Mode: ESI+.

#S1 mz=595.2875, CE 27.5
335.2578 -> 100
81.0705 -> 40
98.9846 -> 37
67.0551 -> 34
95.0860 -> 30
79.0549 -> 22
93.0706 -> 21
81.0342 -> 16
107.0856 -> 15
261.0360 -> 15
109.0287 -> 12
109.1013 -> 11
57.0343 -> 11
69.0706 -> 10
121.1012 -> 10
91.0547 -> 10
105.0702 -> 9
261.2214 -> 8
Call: Probably LPI 18:3, C27H47O12P, as [M+H]+. Confidence 0.70.
Fragment ions: 335.2578 C21H35O3+ | 261.2214 C18H29O+ | 121.1012 C9H13+ | 109.1013 C8H13+ | 109.0287 C6H5O2+ | 107.0856 C8H11+ | 105.0702 C8H9+ | 98.9846 H4O4P+ | 95.0860 C7H11+ | 93.0706 C7H9+ | 91.0547 C7H7+ | 81.0705 C6H9+ | 81.0342 C5H5O+ | 79.0549 C6H7+ | 69.0706 C5H9+ | 67.0551 C5H7+ | 57.0343 C3H5O+

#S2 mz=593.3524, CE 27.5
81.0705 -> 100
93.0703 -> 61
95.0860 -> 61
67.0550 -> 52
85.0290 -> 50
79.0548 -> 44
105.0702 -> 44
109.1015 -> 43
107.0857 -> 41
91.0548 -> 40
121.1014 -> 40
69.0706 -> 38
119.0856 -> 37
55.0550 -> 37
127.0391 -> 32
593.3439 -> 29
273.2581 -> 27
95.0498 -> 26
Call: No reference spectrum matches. Formula: undetermined. By mass alone: 127.0391 C6H7O3+, 121.1014 C9H13+, 119.0856 C9H11+, 109.1015 C8H13+, 107.0857 C8H11+, 105.0702 C8H9+, 95.0860 C7H11+, 93.0703 C7H9+, 91.0548 C7H7+, 85.0290 C4H5O2+, 79.0548 C6H7+. Commonly read as 91.0548 (benzyl or tropylium), though other structures fit.

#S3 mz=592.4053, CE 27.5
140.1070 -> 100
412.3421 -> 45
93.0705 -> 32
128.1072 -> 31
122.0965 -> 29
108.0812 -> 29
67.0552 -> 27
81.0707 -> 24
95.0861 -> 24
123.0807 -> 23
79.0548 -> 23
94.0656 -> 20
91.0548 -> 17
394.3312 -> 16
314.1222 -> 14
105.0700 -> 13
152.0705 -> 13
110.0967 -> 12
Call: Probably HexCer 24:1;O4, C30H57NO10, as [M+H]+. Confidence 0.73.
Fragment ions: 412.3421 C24H46NO4+ | 394.3312 C24H44NO3+ | 152.0705 C8H10NO2+ | 140.1070 C8H14NO+ | 128.1072 C7H14NO+ | 123.0807 C8H11O+ | 122.0965 C8H12N+ | 110.0967 C7H12N+ | 108.0812 C7H10N+ | 105.0700 C8H9+ | 95.0861 C7H11+ | 94.0656 C6H8N+ | 93.0705 C7H9+ | 91.0548 C7H7+ | 81.0707 C6H9+ | 79.0548 C6H7+ | 67.0552 C5H7+

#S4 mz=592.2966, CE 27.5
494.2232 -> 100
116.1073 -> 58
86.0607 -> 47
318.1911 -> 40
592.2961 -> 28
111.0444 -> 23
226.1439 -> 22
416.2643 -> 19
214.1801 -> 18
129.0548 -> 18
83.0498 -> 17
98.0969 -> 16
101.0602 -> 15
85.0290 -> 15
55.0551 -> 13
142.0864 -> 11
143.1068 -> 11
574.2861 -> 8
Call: Ion formula probably C27H46NO13+. Confidence 0.78.
Fragment ions: 592.2961 precursor | 574.2861 C27H44NO12+ (H2O lost) | 494.2232 C21H36NO12+ (C6H10O lost) | 416.2643 C21H38NO7+ | 318.1911 C15H28NO6+ | 226.1439 C12H20NO3+ | 214.1801 C12H24NO2+ | 143.1068 C8H15O2+ | 142.0864 C7H12NO2+ | 129.0548 C6H9O3+ | 116.1073 C6H14NO+ | 111.0444 C6H7O2+ | 101.0602 C5H9O2+ | 98.0969 C6H12N+ | 86.0607 C4H8NO+ | 85.0290 C4H5O2+ | 83.0498 C5H7O+ | 55.0551 C4H7+

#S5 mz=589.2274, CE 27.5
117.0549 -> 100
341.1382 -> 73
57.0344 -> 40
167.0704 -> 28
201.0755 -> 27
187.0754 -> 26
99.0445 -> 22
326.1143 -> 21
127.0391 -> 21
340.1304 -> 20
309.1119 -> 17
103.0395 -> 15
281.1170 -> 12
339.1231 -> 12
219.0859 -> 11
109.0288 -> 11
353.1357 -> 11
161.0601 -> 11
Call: C30H37O12+; most likely C30H36O12 as [M+H]+. No structure assigned. Confidence 0.70.
Fragment ions: 341.1382 C20H21O5+ | 340.1304 C20H20O5+• | 339.1231 C20H19O5+ | 326.1143 C19H18O5+• | 309.1119 C19H17O4+ | 281.1170 C18H17O3+ | 219.0859 C9H15O6+ | 201.0755 C9H13O5+ | 187.0754 C12H11O2+ | 167.0704 C9H11O3+ | 161.0601 C10H9O2+ | 127.0391 C6H7O3+ | 117.0549 C5H9O3+ | 109.0288 C6H5O2+ | 103.0395 C4H7O3+ | 99.0445 C5H7O2+ | 57.0344 C3H5O+

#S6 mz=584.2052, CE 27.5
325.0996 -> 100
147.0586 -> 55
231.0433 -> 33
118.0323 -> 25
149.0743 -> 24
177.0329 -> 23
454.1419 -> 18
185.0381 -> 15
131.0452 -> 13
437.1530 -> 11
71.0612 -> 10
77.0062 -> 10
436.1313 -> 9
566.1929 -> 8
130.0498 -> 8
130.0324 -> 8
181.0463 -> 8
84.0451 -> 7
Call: C21H38N5O10S2+; most likely C21H37N5O10S2 as [M+H]+. No structure assigned. Class: Carboxylic acids and derivatives. Confidence 0.90.
Candidates for C21H37N5O10S2 [M+H]+, with the chance of each: CC(C)(CO)C(O)C(=O)NCCC(=O)NCCSSCC(NC(=O)CCC(N)C(=O)O)C(=O)NCC(=O)O (in silico): 0.20 | other: 0.80
Fragment ions: 454.1419 C15H28N5O7S2+ | 437.1530 C16H29N4O6S2+ | 149.0743 C5H13N2OS+ | 147.0586 C5H11N2OS+ | 131.0452 C4H7N2O3+ | 130.0498 C5H8NO3+ | 130.0324 C5H8NOS+ | 118.0323 C4H8NOS+ | 84.0451 C4H6NO+ | 77.0062 C2H5OS+ | 71.0612 C3H7N2+

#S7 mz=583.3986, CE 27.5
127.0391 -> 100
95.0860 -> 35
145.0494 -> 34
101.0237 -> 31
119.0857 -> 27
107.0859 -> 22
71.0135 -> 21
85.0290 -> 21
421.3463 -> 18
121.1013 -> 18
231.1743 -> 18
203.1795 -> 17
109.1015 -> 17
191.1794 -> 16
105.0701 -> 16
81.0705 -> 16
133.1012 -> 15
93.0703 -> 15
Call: Ion formula probably C36H55O6+. Confidence 0.78.
Fragment ions: 421.3463 C30H45O+ | 231.1743 C16H23O+ | 203.1795 C15H23+ | 191.1794 C14H23+ | 145.0494 C6H9O4+ | 133.1012 C10H13+ | 127.0391 C6H7O3+ | 121.1013 C9H13+ | 119.0857 C9H11+ | 109.1015 C8H13+ | 107.0859 C8H11+ | 105.0701 C8H9+ | 101.0237 C4H5O3+ | 95.0860 C7H11+ | 93.0703 C7H9+ | 85.0290 C4H5O2+ | 81.0705 C6H9+ | 71.0135 C3H3O2+

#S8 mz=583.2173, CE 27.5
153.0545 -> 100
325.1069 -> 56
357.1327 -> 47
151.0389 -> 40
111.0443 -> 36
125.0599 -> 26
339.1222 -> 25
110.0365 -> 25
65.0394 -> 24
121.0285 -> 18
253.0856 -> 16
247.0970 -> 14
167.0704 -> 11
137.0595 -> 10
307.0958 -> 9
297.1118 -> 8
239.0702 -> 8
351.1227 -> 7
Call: Ion formula probably C31H35O11+. Confidence 0.81.
Fragment ions: 357.1327 C20H21O6+ | 351.1227 C21H19O5+ | 339.1222 C20H19O5+ | 325.1069 C19H17O5+ | 307.0958 C19H15O4+ | 297.1118 C18H17O4+ | 253.0856 C16H13O3+ | 247.0970 C14H15O4+ | 239.0702 C15H11O3+ | 167.0704 C9H11O3+ | 153.0545 C8H9O3+ | 151.0389 C8H7O3+ | 137.0595 C8H9O2+ | 125.0599 C7H9O2+ | 121.0285 C7H5O2+ | 111.0443 C6H7O2+ | 110.0365 C6H6O2+• | 65.0394 C5H5+

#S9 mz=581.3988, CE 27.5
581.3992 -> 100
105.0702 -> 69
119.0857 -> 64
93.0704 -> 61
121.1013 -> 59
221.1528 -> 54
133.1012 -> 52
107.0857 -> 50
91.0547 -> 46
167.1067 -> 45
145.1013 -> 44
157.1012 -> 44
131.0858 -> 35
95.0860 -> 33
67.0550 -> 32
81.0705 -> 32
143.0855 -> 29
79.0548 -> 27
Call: C40H53O3+; most likely C40H52O3 as [M+H]+. No structure assigned. Confidence 0.76.
Fragment ions: 581.3992 precursor | 221.1528 C14H21O2+ | 167.1067 C10H15O2+ | 157.1012 C12H13+ | 145.1013 C11H13+ | 143.0855 C11H11+ | 133.1012 C10H13+ | 131.0858 C10H11+ | 121.1013 C9H13+ | 119.0857 C9H11+ | 107.0857 C8H11+ | 105.0702 C8H9+ | 95.0860 C7H11+ | 93.0704 C7H9+ | 91.0547 C7H7+ | 81.0705 C6H9+ | 79.0548 C6H7+ | 67.0550 C5H7+

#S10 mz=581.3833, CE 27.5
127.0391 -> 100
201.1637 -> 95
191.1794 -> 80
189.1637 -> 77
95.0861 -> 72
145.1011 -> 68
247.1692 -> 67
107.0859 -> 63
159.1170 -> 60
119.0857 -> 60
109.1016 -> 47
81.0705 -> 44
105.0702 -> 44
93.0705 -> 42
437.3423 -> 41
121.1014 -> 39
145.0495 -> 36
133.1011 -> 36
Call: Ion formula probably C36H53O6+. Confidence 0.78.
Fragment ions: 437.3423 C30H45O2+ | 247.1692 C16H23O2+ | 201.1637 C15H21+ | 191.1794 C14H23+ | 189.1637 C14H21+ | 159.1170 C12H15+ | 145.1011 C11H13+ | 145.0495 C6H9O4+ | 133.1011 C10H13+ | 127.0391 C6H7O3+ | 121.1014 C9H13+ | 119.0857 C9H11+ | 109.1016 C8H13+ | 107.0859 C8H11+ | 105.0702 C8H9+ | 95.0861 C7H11+ | 93.0705 C7H9+ | 81.0705 C6H9+

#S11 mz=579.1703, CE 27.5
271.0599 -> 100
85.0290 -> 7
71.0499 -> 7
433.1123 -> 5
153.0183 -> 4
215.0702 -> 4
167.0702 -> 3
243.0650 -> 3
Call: [M+H]+ of C27H30O14; a weak lead is Rhoifolin, CC1OC(OC2C(Oc3cc(O)c4c(=O)cc(-c5ccc(O)cc5)oc4c3)OC(CO)C(O)C2O)C(O)C(O)C1O or something close to it. Class: Flavonoids. Confidence 0.69.
Fragment ions: 433.1123 C21H21O10+ | 271.0599 C15H11O5+ | 215.0702 C13H11O3+ | 153.0183 C7H5O4+ | 85.0290 C4H5O2+ | 71.0499 C4H7O+

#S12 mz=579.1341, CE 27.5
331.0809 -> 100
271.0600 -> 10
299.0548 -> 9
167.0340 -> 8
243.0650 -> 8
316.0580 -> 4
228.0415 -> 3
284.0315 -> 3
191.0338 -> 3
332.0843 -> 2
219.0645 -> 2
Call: [M+H]+ of C26H26O15; a weak lead is tricin 7-(6-malonylglucoside), COc1cc(-c2cc(=O)c3c(O)cc(OC4OC(COC(=O)CC(=O)O)C(O)C(O)C4O)cc3o2)cc(OC)c1O or something close to it. Confidence 0.68.
Fragment ions: 331.0809 C17H15O7+ | 299.0548 C16H11O6+ | 271.0600 C15H11O5+ | 243.0650 C14H11O4+ | 167.0340 C8H7O4+

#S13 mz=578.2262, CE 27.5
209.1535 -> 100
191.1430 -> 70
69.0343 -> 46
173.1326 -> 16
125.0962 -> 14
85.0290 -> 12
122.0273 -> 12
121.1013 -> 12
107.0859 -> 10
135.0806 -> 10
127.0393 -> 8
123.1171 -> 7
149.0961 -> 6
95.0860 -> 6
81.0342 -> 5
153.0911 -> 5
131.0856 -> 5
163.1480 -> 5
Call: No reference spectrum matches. Formula: undetermined. By mass alone: 173.1326 C13H17+, 149.0961 C10H13O+, 135.0806 C9H11O+, 127.0393 C6H7O3+, 125.0962 C8H13O+, 123.1171 C9H15+, 121.1013 C9H13+, 107.0859 C8H11+, 95.0860 C7H11+.

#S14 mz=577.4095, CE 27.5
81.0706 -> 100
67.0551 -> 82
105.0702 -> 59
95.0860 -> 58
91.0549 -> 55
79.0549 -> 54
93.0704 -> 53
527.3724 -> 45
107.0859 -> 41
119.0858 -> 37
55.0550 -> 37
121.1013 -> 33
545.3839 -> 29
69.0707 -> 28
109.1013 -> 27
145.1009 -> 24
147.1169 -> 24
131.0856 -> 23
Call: C34H57O7+; most likely C34H56O7 as [M+H]+. No structure assigned. Confidence 0.76.
Fragment ions: 545.3839 C33H53O6+ (CH4O lost) | 527.3724 C33H51O5+ (CH6O2 lost) | 147.1169 C11H15+ | 145.1009 C11H13+ | 131.0856 C10H11+ | 121.1013 C9H13+ | 119.0858 C9H11+ | 109.1013 C8H13+ | 107.0859 C8H11+ | 105.0702 C8H9+ | 95.0860 C7H11+ | 93.0704 C7H9+ | 91.0549 C7H7+ | 81.0706 C6H9+ | 79.0549 C6H7+ | 69.0707 C5H9+ | 67.0551 C5H7+ | 55.0550 C4H7+

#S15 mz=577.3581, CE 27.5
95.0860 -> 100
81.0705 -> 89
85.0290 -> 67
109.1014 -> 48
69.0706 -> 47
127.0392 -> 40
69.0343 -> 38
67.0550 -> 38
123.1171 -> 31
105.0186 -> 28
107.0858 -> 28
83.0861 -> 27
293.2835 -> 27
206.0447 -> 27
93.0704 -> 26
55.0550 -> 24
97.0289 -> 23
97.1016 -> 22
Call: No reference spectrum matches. Formula: undetermined. By mass alone: 127.0392 C6H7O3+, 123.1171 C9H15+, 109.1014 C8H13+, 107.0858 C8H11+, 105.0186 C3H5O4+, 97.1016 C7H13+, 97.0289 C5H5O2+, 95.0860 C7H11+, 93.0704 C7H9+, 85.0290 C4H5O2+, 83.0861 C6H11+.

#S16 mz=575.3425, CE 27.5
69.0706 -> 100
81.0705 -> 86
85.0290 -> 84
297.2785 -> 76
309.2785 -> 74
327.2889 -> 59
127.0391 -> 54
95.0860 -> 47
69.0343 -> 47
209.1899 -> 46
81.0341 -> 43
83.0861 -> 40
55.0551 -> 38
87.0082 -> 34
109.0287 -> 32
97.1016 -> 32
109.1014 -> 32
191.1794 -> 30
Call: C29H51O11+; most likely C29H50O11 as [M+H]+. No structure assigned. Class: Prenol lipids. Confidence 0.84.
Fragment ions: 327.2889 C20H39O3+ | 309.2785 C20H37O2+ | 297.2785 C19H37O2+ | 209.1899 C14H25O+ | 191.1794 C14H23+ | 127.0391 C6H7O3+ | 109.1014 C8H13+ | 109.0287 C6H5O2+ | 97.1016 C7H13+ | 95.0860 C7H11+ | 87.0082 C3H3O3+ | 85.0290 C4H5O2+ | 83.0861 C6H11+ | 81.0705 C6H9+ | 81.0341 C5H5O+ | 69.0706 C5H9+ | 69.0343 C4H5O+ | 55.0551 C4H7+

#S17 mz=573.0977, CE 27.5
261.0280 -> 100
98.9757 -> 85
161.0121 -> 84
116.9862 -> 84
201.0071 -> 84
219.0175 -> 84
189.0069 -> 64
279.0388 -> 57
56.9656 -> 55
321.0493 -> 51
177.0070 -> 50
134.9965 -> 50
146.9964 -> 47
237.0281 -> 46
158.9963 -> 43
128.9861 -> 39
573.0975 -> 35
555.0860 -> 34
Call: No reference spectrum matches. Formula: undetermined.

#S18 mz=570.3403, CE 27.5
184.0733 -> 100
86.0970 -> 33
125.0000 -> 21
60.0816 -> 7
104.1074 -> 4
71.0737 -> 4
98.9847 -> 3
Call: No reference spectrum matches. Candidate ion formulas, none certain: C26H53NO10P+ 0.63; C31H49NNaO7+ 0.32. The first would be C26H52NO10P as [M+H]+. If C26H53NO10P+: peaks explained: 184.0733 C5H15NO4P+, 125.0000 C2H6O4P+, 104.1074 C5H14NO+, 86.0970 C5H12N+, 60.0816 C3H10N+.

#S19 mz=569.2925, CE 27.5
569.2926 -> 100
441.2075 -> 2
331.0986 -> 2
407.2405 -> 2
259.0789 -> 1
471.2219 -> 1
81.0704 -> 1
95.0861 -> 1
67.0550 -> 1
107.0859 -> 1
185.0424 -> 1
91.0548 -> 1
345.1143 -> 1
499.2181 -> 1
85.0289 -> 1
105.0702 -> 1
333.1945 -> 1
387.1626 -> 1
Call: C27H46NaO11+; most likely C27H46O11 as [M+Na]+. No structure assigned. Confidence 0.92.
Fragment ions: 569.2926 precursor | 407.2405 C21H36NaO6+ | 387.1626 C16H28NaO9+ | 259.0789 C9H16NaO7+ | 185.0424 C6H10NaO5+ | 107.0859 C8H11+ | 105.0702 C8H9+ | 95.0861 C7H11+ | 91.0548 C7H7+ | 85.0289 C4H5O2+ | 81.0704 C6H9+ | 67.0550 C5H7+

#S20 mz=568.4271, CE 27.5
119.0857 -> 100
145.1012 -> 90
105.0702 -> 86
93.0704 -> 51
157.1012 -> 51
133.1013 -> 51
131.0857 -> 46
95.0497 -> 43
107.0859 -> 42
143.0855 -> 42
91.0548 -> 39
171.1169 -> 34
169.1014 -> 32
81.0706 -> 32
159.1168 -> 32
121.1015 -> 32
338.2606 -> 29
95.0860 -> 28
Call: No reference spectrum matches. Formula: undetermined. By mass alone: 171.1169 C13H15+, 169.1014 C13H13+, 159.1168 C12H15+, 157.1012 C12H13+, 145.1012 C11H13+, 143.0855 C11H11+, 133.1013 C10H13+, 131.0857 C10H11+, 121.1015 C9H13+, 119.0857 C9H11+, 107.0859 C8H11+, 105.0702 C8H9+, 95.0860 C7H11+, 95.0497 C6H7O+, 93.0704 C7H9+, 91.0548 C7H7+. Commonly read as 91.0548 (benzyl or tropylium), though other structures fit.

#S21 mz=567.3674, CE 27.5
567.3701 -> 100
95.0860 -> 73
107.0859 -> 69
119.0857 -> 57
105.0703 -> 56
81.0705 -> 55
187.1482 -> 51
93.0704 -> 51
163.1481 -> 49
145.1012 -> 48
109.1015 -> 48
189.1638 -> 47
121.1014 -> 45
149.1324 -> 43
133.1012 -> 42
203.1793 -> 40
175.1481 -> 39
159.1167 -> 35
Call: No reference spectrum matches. Candidate ion formulas, none certain: C35H51O6+ 0.81. If C35H51O6+: assigned ions: 203.1793 C15H23+, 189.1638 C14H21+, 187.1482 C14H19+, 175.1481 C13H19+, 163.1481 C12H19+, 159.1167 C12H15+, 149.1324 C11H17+, 145.1012 C11H13+, 133.1012 C10H13+, 121.1014 C9H13+, 119.0857 C9H11+, 109.1015 C8H13+, 107.0859 C8H11+, 105.0703 C8H9+, 95.0860 C7H11+, 93.0704 C7H9+, 81.0705 C6H9+.

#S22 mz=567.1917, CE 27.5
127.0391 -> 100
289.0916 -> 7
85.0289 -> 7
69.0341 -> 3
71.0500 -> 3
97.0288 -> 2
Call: Ion formula probably C23H35O16+. Confidence 0.90.
Fragment ions: 289.0916 C12H17O8+ | 127.0391 C6H7O3+ | 85.0289 C4H5O2+

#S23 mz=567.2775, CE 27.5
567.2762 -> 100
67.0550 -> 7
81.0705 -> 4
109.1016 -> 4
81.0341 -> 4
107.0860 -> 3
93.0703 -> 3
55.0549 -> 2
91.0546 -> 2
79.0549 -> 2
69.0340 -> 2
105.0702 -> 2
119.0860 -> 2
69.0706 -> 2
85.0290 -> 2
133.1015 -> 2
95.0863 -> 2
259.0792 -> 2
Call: C27H44NaO11+; most likely C27H44O11 as [M+Na]+. No structure assigned. Confidence 0.75.
Fragment ions: 567.2762 precursor | 259.0792 C9H16NaO7+ | 133.1015 C10H13+ | 119.0860 C9H11+ | 109.1016 C8H13+ | 107.0860 C8H11+ | 105.0702 C8H9+ | 95.0863 C7H11+ | 93.0703 C7H9+ | 91.0546 C7H7+ | 85.0290 C4H5O2+ | 81.0705 C6H9+ | 81.0341 C5H5O+ | 79.0549 C6H7+ | 69.0706 C5H9+ | 69.0340 C4H5O+ | 67.0550 C5H7+ | 55.0549 C4H7+

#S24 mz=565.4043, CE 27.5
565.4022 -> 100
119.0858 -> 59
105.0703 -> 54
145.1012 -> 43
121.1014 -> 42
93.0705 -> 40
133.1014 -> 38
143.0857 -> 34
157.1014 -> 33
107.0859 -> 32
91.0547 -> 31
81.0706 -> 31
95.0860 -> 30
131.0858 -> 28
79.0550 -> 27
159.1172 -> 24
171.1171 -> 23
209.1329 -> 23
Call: [M+H]+ of C40H52O2; a weak lead is CC(C#CC1=C(C)CC(O)CC1(C)C)=CC=CC(C)=CC=CC=C(C)C=CC=C(C)C#CC1C(C)=CC(O)CC1(C)C or something close to it. Confidence 0.51.
Candidates, with the chance of each: violaxanthin, CC(C=CC=C(C)C=CC12OC1(C)CC(O)CC2(C)C)=CC=CC=C(C)C=CC=C(C)C=CC12OC1(C)CC(O)CC2(C)C as [M+H-2H2O]+: 0.05 | CC(C#CC1=C(C)CC(O)CC1(C)C)=CC=CC(C)=CC=CC=C(C)C=CC=C(C)C#CC1C(C)=CC(O)CC1(C)C as [M+H]+: 0.05 | other: 0.90
Fragment ions: 565.4022 precursor | 209.1329 C16H17+ | 171.1171 C13H15+ | 159.1172 C12H15+ | 157.1014 C12H13+ | 145.1012 C11H13+ | 143.0857 C11H11+ | 133.1014 C10H13+ | 131.0858 C10H11+ | 121.1014 C9H13+ | 119.0858 C9H11+ | 107.0859 C8H11+ | 105.0703 C8H9+ | 95.0860 C7H11+ | 93.0705 C7H9+ | 91.0547 C7H7+ | 81.0706 C6H9+ | 79.0550 C6H7+

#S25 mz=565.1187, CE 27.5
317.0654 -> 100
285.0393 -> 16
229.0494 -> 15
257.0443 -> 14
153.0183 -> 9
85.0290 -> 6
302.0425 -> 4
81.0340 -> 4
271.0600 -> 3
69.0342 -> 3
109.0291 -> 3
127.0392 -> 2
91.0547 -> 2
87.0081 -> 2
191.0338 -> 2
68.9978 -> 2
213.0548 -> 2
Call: [M+H]+ of C25H24O15; probably Isorhamnetin 3-(6''-malonylglucoside), COc1cc(-c2oc3cc(O)cc(O)c3c(=O)c2OC2OC(COC(=O)CC(=O)O)C(O)C(O)C2O)ccc1O or a near isomer. Confidence 0.87.
Candidates for C25H24O15 [M+H]+, with the chance of each: Isorhamnetin 3-(6''-malonylglucoside), COc1cc(-c2oc3cc(O)cc(O)c3c(=O)c2OC2OC(COC(=O)CC(=O)O)C(O)C(O)C2O)ccc1O: 0.46 | other: 0.54
Fragment ions: 317.0654 C16H13O7+ | 285.0393 C15H9O6+ | 257.0443 C14H9O5+ | 229.0494 C13H9O4+ | 153.0183 C7H5O4+ | 85.0290 C4H5O2+

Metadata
Species named by the depositors: Sesbania cannabina
Instrument: Q Exactive
Title: Reference metabolome of Sesbania cannabina, several tissues, redundant spectra removed
